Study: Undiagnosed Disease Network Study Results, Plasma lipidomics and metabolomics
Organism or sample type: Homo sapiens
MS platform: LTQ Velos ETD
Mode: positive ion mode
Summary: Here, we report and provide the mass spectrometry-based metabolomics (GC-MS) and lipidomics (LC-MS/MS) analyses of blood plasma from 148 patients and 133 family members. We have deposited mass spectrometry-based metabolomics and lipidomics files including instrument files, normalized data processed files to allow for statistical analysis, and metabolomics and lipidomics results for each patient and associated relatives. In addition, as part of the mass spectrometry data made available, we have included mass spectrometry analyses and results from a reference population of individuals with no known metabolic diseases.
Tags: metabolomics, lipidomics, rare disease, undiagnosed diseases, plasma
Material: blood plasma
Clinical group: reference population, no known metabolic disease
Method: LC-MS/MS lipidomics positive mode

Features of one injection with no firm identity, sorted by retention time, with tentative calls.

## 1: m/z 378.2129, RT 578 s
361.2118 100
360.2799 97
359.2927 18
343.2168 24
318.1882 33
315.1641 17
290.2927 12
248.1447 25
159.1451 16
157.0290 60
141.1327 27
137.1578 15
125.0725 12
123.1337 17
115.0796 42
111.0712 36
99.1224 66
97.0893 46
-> Unknown.

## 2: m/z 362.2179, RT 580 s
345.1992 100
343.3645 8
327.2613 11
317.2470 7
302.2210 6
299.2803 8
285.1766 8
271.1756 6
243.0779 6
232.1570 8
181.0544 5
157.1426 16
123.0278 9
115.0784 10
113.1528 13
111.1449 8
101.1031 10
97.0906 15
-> Composition C17H32NO7+; not identified further. This scan alone may not settle the call.

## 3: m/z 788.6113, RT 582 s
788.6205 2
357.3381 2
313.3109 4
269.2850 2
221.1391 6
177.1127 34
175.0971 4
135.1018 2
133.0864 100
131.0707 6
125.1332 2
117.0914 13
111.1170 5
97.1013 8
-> Fragments: 177.1127 C8H17O4+, 133.0864 C6H13O3+. Tentatively CCCCCCCCCCCCCCCCOCCOCCOCCOCCOCCOCCOCCOCCOCCOCCOCCOCCO or a related isomer (C40H82O13, [M+NH4]+).
Possible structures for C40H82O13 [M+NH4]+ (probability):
- 0.58 CCCCCCCCCCCCCCCCOCCOCCOCCOCCOCCOCCOCCOCCOCCOCCOCCOCCO
- 0.04 CCCCCCCCC(CCCCCC)COCCOCCOCCOCCOCCOCCOCCOCCOCCOCCOCCOCCO
- 0.38 something else

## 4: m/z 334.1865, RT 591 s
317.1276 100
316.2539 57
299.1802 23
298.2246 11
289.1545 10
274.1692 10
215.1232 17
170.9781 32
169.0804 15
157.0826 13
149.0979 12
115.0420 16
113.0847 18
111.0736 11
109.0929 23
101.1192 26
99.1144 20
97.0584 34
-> Composition C15H28NO7+; not identified further. This scan alone may not settle the call.

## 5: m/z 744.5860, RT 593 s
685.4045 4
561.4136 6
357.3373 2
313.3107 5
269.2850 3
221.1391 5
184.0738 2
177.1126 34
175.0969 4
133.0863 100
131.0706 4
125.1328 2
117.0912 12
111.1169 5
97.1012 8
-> Tentatively CCCCCCCCCCCCCCCCOCCOCCOCCOCCOCCOCCOCCOCCOCCOCCOCCO or a related isomer (C38H78O12, [M+NH4]+). This scan alone may not settle the call.
Possible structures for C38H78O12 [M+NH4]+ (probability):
- 0.51 CCCCCCCCCCCCCCCCOCCOCCOCCOCCOCCOCCOCCOCCOCCOCCOCCO
- 0.49 something else

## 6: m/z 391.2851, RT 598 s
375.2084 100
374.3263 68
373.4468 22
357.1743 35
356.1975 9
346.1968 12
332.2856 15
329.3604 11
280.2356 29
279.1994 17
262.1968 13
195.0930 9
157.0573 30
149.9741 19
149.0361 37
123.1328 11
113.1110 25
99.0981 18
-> Ion formula probably C24H39O4+. This scan alone may not settle the call. Much of the strong signal is not assigned to this ion.

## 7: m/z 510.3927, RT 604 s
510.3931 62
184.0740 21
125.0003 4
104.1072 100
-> Main product ions: 184.0740 C5H15NO4P+, 104.1072 C5H14NO+. Likely the lipid LPC O-18:0 (C26H56NO6P, [M+H]+).

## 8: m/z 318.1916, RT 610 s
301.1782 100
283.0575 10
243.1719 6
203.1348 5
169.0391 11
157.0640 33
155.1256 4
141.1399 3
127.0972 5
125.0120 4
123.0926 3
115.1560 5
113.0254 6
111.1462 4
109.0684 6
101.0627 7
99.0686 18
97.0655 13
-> Ion formula probably C15H28NO6+. This scan alone may not settle the call. Much of the strong signal is not assigned to this ion.

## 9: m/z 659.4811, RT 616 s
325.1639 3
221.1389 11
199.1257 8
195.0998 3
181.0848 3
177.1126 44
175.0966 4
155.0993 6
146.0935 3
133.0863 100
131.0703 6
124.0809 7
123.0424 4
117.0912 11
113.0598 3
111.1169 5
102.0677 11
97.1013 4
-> Fragments with one fitting formula: 133.0863 C6H13O3+, 131.0703 C6H11O3+, 117.0912 C6H13O2+, 111.1169 C8H15+.

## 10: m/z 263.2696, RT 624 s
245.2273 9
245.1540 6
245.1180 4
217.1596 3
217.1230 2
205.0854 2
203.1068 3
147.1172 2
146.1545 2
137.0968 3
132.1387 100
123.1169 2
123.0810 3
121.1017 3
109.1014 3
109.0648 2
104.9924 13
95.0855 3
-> Ion formula probably C14H35N2O2+.

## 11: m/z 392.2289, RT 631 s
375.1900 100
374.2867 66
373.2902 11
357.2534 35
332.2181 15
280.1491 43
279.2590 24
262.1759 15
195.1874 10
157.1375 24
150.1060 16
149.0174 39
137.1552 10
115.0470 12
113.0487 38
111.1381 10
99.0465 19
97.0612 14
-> Ion formula probably C18H34NO8+. This scan alone may not settle the call.

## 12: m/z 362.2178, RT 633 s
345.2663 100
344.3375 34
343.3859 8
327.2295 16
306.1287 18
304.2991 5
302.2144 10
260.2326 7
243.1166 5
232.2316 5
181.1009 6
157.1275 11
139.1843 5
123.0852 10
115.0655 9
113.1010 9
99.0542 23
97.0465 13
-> Composition C17H32NO7+; not identified further. This scan alone may not settle the call. Much of the strong signal is not assigned to this ion.

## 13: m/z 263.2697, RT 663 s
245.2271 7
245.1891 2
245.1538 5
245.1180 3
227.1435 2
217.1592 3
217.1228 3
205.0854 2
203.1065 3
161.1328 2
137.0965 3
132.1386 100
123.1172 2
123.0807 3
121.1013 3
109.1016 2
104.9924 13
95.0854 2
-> Ion formula probably C14H35N2O2+.

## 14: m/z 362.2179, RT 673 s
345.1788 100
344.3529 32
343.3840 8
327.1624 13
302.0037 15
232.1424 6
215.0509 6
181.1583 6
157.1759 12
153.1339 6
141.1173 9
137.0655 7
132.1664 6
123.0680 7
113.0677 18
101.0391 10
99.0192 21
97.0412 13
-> Composition C17H32NO7+; not identified further. This scan alone may not settle the call.

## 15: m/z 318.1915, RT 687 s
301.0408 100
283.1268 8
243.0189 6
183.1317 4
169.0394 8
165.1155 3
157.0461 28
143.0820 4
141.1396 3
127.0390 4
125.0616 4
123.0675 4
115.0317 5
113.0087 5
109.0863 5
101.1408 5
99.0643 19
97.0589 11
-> Composition C15H28NO6+; not identified further. This scan alone may not settle the call. Much of the strong signal is not assigned to this ion.

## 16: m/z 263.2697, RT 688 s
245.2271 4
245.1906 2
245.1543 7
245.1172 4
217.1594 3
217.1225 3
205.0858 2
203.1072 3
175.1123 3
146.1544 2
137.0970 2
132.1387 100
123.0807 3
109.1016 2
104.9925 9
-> Ion formula probably C14H35N2O2+.

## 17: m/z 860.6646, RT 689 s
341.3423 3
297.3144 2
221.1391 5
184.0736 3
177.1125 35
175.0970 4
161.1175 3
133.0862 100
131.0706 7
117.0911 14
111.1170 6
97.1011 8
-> Assigned ions: 177.1125 C8H17O4+, 133.0862 C6H13O3+, 117.0911 C6H13O2+, 97.1011 C7H13+. Tentatively CCCCCCCCCCCCCCCCCCOCCOCCOCCOCCOCCOCCOCCOCCOCCOCCOCCOCCOCCO or a related isomer (C44H90O14, [M+NH4]+). Class: Organooxygen compounds.
Possible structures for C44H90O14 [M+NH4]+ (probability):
- 0.54 CCCCCCCCCCCCCCCCCCOCCOCCOCCOCCOCCOCCOCCOCCOCCOCCOCCOCCOCCO
- 0.46 something else

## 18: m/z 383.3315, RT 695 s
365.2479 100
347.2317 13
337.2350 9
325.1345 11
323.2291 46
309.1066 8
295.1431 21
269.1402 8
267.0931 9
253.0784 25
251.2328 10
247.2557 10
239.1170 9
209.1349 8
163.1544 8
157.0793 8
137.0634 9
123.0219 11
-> Ion formula probably C27H43O+. This scan alone may not settle the call.

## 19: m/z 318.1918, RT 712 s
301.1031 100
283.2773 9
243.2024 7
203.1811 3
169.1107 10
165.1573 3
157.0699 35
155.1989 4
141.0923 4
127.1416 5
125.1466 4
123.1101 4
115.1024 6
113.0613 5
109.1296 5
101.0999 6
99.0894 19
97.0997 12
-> Composition C15H28NO6+; not identified further. This scan alone may not settle the call. Much of the strong signal is not assigned to this ion.

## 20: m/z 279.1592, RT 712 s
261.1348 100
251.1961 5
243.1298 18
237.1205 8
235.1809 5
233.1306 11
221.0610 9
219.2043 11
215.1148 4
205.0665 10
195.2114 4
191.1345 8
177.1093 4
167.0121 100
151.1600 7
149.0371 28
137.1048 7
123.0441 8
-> Ion formula probably C16H23O4+. This scan alone may not settle the call. Much of the strong signal is not assigned to this ion.

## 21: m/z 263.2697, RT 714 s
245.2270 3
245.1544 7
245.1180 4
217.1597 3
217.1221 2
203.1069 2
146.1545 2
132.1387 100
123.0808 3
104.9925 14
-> Ion formula probably C14H35N2O2+.

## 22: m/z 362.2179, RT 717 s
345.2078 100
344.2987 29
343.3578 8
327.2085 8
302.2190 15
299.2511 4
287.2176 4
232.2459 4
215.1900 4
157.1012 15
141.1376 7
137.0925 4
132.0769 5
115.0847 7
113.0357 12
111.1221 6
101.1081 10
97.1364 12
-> Composition C17H32NO7+; not identified further. This scan alone may not settle the call.

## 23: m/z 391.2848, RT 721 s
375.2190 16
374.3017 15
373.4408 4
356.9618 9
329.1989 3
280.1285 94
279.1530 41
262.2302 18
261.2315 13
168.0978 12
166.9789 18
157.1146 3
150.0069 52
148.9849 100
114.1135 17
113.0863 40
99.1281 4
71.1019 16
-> Ion formula probably C24H39O4+. Much of the strong signal is not assigned to this ion.

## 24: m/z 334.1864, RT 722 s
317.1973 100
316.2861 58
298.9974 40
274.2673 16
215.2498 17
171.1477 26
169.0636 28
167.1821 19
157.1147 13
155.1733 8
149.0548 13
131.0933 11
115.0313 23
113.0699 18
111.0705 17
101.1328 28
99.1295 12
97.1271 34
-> Composition C15H28NO7+; not identified further. This scan alone may not settle the call.

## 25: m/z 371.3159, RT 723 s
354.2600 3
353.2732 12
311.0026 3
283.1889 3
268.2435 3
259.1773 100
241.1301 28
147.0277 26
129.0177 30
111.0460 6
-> Ion formula probably C22H43O4+. This scan alone may not settle the call. Much of the strong signal is not assigned to this ion.
